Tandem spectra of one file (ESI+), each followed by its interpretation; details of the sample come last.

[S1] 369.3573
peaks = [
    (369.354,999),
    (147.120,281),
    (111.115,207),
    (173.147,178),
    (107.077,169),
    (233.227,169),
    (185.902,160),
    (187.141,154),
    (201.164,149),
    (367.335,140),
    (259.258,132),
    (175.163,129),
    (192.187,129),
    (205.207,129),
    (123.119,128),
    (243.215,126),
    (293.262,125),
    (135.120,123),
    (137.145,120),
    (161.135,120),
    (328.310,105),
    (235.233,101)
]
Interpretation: Ion formula probably C27H45+. This spectrum alone may not be enough to confirm it. Observed at 8.1 min.

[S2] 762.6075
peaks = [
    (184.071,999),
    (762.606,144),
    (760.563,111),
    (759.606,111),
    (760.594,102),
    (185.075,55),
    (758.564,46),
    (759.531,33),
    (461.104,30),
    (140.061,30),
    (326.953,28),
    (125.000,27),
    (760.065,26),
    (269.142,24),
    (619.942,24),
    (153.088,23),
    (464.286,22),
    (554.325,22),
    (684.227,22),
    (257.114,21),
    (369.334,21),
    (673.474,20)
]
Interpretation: The ion is C42H85NO8P+. Observed at 8.2 min.

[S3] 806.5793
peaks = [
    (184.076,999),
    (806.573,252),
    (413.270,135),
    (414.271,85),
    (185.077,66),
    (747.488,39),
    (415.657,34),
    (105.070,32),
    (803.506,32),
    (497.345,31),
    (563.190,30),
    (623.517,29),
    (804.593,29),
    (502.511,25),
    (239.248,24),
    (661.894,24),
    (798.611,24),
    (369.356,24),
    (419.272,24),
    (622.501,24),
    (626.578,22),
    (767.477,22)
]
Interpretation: Ion formula probably C45H86KNO6P+. Another ion of the same compound would help confirm this. Observed at 8.1 min.

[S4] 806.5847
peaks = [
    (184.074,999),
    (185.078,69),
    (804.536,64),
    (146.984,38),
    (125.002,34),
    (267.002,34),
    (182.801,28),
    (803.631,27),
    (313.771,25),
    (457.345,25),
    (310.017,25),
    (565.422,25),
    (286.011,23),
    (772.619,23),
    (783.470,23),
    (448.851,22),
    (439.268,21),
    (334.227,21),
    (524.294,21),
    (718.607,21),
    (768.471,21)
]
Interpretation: Tentatively the lipid PC 38:6 (C46H80NO8P, [M+H]+). A better scan would help confirm this. Observed at 8.1 min.

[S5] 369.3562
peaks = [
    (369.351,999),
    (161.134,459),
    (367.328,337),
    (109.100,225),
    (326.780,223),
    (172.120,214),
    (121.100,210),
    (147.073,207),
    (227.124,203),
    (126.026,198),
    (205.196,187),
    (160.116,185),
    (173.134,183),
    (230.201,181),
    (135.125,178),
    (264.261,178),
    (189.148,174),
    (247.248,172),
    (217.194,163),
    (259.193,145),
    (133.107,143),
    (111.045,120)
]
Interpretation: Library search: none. No confident formula. Small ions: 161.134 C12H17+. Observed at 8.1 min.

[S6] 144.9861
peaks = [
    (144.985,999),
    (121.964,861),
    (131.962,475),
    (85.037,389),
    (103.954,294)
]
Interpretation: Likely inorganic or metal-containing ion. A better scan would help confirm this. Observed at 8.4 min.

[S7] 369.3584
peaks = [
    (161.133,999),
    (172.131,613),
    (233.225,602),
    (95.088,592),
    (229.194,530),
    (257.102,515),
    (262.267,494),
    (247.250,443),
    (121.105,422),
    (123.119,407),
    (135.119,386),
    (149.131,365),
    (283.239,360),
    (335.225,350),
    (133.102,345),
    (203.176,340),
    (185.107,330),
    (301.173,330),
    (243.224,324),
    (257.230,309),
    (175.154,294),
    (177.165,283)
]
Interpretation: Ion formula probably C27H45+. This spectrum alone may not be enough to confirm it. Observed at 8.2 min.

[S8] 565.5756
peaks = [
    (282.279,999,"C18H36NO+"),
    (310.310,481,"C20H40NO+"),
    (283.279,371,"C17H35N2O+"),
    (311.303,296),
    (281.296,292,"C18H37N2+"),
    (299.310,255,"C18H39N2O+"),
    (327.330,234,"C21H43O2+"),
    (264.277,203),
    (125.081,174),
    (349.177,170),
    (256.281,162),
    (509.260,158),
    (173.988,149),
    (367.320,122),
    (437.195,122),
    (328.314,120),
    (481.256,118),
    (197.073,116),
    (302.102,114),
    (531.428,114),
    (168.033,112),
    (312.309,85)
]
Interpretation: Likely N-[2-(hexadecanoylamino)ethyl]octadecanamide, CCCCCCCCCCCCCCCCCC(=O)NCCNC(=O)CCCCCCCCCCCCCCC or a close isomer (C36H72N2O2, [M+H]+). A better scan would help confirm this. Observed at 8.3 min.
Candidates for C36H72N2O2 [M+H]+, with the chance of each: N-[2-(hexadecanoylamino)ethyl]octadecanamide, CCCCCCCCCCCCCCCCCC(=O)NCCNC(=O)CCCCCCCCCCCCCCC 72%; something else 28%

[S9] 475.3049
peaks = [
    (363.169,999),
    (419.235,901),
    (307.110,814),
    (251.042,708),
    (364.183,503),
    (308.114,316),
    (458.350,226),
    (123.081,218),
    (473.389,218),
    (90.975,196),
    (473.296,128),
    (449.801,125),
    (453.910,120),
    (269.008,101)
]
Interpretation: Ion formula probably C28H44O4P+. Observed at 8.4 min.

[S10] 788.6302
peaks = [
    (184.073,999,"C5H15NO4P+"),
    (785.643,129),
    (786.607,101),
    (185.070,42),
    (101.072,42),
    (786.694,29),
    (168.033,21),
    (104.109,21)
]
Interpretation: C44H87NO8P+; most likely C44H86NO8P as [M+H]+. No structure assigned. Class: Glycerophospholipids. A better scan would help confirm this. Observed at 8.3 min.

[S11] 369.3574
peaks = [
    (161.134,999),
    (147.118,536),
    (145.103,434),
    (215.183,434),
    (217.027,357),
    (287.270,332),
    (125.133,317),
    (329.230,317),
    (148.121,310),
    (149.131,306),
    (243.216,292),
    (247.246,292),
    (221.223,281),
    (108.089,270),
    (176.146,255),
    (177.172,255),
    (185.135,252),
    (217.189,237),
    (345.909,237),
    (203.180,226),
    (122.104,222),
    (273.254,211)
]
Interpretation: Ion formula probably C27H45+. This spectrum alone may not be enough to confirm it. Observed at 8.2 min.

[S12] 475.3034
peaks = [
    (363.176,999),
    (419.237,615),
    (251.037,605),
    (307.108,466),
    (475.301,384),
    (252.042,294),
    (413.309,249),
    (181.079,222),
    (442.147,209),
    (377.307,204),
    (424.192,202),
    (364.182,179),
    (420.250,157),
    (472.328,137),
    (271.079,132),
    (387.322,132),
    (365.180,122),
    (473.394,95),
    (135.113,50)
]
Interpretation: The ion is C28H44O4P+. A better scan would help confirm this. Observed at 8.3 min.

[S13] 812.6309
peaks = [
    (184.074,999,"C5H15NO4P+"),
    (810.595,94),
    (185.077,75),
    (809.585,28)
]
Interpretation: Likely the lipid PC 38:3 (C46H86NO8P, [M+H]+). A better scan would help confirm this. Observed at 8.2 min.

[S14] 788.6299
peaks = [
    (184.074,999,"C5H15NO4P+"),
    (786.594,131),
    (785.651,117),
    (185.079,103),
    (786.644,76),
    (785.581,24),
    (605.548,20)
]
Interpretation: C44H87NO8P+; most likely C44H86NO8P as [M+H]+. No structure assigned. Class: Glycerophospholipids. A better scan would help confirm this. Observed at 8.4 min.

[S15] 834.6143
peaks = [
    (184.072,999,"C5H15NO4P+"),
    (185.077,137),
    (832.591,72),
    (651.521,45),
    (726.558,31),
    (630.566,30),
    (109.101,27),
    (505.344,27),
    (631.717,24),
    (166.055,24),
    (212.042,21),
    (186.073,21),
    (191.136,20)
]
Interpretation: C48H85NO8P+; most likely C48H84NO8P as [M+H]+. No structure assigned. Class: Glycerophospholipids. Observed at 8.0 min.

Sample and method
Sample origin: Homo sapiens
Acquired on: maXis
Preparation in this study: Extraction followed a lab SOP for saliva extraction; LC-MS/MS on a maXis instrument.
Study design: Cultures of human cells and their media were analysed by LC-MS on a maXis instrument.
Sample: method: maXis; material: cell culture
Data set: Human cell cultures
Tags: cell cultures, media
